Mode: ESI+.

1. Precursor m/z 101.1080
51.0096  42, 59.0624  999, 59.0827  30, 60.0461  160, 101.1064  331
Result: Tentative composition C5H13N2+. Some main peaks are unassigned, so the spectrum may be mixed. Retention time: 205 s.

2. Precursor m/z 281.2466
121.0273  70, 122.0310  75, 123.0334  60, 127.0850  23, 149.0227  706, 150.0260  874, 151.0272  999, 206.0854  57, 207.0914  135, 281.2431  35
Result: Tentative composition C18H33O2+. The call may need more than this one scan. Some main peaks are unassigned, so the spectrum may be mixed. Retention time: 173 s.

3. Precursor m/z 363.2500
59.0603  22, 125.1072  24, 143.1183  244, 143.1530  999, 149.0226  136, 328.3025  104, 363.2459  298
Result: Formula candidates: C17H35N2O6+ (score 0.67, explains 73%). The first would be C17H34N2O6 as [M+H]+. Assuming C17H35N2O6+: main product ions: 149.0226 C8H5O3+, 143.1530 C8H19N2+, 143.1183 C7H15N2O+. Retention time: 205 s.

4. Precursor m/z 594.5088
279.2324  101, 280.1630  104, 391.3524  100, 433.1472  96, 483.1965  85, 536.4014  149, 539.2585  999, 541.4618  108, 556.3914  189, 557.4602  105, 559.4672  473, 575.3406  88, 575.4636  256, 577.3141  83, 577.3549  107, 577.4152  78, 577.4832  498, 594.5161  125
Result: Tentative composition C36H68NO5+. The call may need more than this one scan. Some main peaks are unassigned, so the spectrum may be mixed. Retention time: 175 s.

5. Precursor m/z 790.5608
149.0243  31, 184.0730  211 "C5H15NO4P+", 279.1637  87, 301.1410  329, 391.2858  251, 413.2668  999, 425.3271  21, 429.2459  41, 509.1861  25, 565.2552  70, 582.4747  24, 686.4874  20, 690.4861  21, 691.4241  218, 772.5446  136 "C42H79NO9P+ (H2O lost)", 790.5613  824 "C42H81NO10P+ precursor"
Result: A weak lead: PC 34:2;O2, C42H80NO10P, [M+H]+. Estimated probability 0.58. Retention time: 209 s.

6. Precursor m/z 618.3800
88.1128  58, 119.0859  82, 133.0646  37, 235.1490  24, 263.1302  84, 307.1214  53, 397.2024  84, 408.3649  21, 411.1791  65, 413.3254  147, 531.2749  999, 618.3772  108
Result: Formula candidates: C38H52NO6+ (score 0.27, explains 92%). Low-mass fragments fit 119.0859 C9H11+, 88.1128 C5H14N+. Retention time: 156 s.

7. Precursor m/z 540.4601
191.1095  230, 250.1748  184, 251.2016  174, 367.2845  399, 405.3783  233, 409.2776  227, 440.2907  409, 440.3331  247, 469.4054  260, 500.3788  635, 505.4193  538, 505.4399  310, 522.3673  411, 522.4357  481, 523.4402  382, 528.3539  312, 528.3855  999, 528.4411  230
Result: Precursor loses H2O + NH3 to 505.4193. Retention time: 185 s.

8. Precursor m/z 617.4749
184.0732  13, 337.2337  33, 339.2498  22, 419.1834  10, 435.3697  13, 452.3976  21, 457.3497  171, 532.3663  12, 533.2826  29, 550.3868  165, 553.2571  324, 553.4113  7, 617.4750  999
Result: Tentative composition C36H66NaO6+. This ion alone may not settle the call. Retention time: 154 s.

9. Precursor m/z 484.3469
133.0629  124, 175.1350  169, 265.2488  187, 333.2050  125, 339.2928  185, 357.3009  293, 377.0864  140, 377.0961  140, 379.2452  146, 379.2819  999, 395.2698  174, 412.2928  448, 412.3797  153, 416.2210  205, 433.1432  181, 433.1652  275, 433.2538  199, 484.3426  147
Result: Not annotated. Retention time: 177 s.

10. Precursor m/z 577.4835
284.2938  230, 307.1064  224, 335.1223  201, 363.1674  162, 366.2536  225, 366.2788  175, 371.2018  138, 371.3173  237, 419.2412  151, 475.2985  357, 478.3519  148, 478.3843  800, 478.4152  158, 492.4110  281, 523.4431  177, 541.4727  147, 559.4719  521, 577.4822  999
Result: Tentative composition C36H65O5+. A better scan would help confirm this. Retention time: 201 s.

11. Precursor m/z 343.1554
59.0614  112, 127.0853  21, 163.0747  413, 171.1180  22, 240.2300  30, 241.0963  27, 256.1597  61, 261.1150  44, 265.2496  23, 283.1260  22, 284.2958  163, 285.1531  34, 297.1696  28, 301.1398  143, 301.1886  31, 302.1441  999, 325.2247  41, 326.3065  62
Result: Tentative composition C20H23O5+. Retention time: 203 s.

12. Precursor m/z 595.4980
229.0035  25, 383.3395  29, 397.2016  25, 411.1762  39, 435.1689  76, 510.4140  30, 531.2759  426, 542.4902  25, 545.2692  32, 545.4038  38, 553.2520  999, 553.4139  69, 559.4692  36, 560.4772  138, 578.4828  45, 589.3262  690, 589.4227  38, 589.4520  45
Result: Tentative composition C36H67O6+. Some main peaks are unassigned, so the spectrum may be mixed. Retention time: 183 s.

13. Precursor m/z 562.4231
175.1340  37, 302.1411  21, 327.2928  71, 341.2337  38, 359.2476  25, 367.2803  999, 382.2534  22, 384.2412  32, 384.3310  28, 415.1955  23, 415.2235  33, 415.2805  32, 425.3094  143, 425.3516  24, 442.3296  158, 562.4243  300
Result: Formula candidates: C32H56N3O5+ (score 0.17, explains 83%). Retention time: 187 s.

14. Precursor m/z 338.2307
59.0616  790, 60.0644  154, 60.0817  191, 87.0433  28, 101.0598  113 "C5H9O2+", 115.0779  26, 149.0225  999 "C8H5O3+", 150.0269  373, 151.0268  431, 205.0887  178, 206.0917  75, 207.0868  46, 281.1974  47, 313.1330  56, 313.1595  124, 313.1829  75, 313.2235  57, 321.1920  36
Result: Tentative composition C19H32NO4+. Likely class: Benzene and substituted derivatives. Estimated probability 0.78. Retention time: 174 s.

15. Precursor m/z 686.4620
149.0228  505 "C8H5O3+", 167.0331  116 "C8H7O4+", 205.0863  135 "C12H13O3+", 223.0498  79, 279.1607  344, 391.2834  999 "C24H39O4+", 409.2809  144 "C20H41O8+", 425.3134  90, 429.2270  106 "C25H33O6+", 429.2590  87, 429.3082  91, 436.3438  89 "C26H46NO4+", 436.3759  77 "C27H50NO3+", 509.1806  139, 565.2521  550, 582.2883  133, 582.4462  87, 582.5160  79
Result: Tentative composition C40H64NO8+. This ion alone may not settle the call. Estimated probability 0.81. Retention time: 209 s.

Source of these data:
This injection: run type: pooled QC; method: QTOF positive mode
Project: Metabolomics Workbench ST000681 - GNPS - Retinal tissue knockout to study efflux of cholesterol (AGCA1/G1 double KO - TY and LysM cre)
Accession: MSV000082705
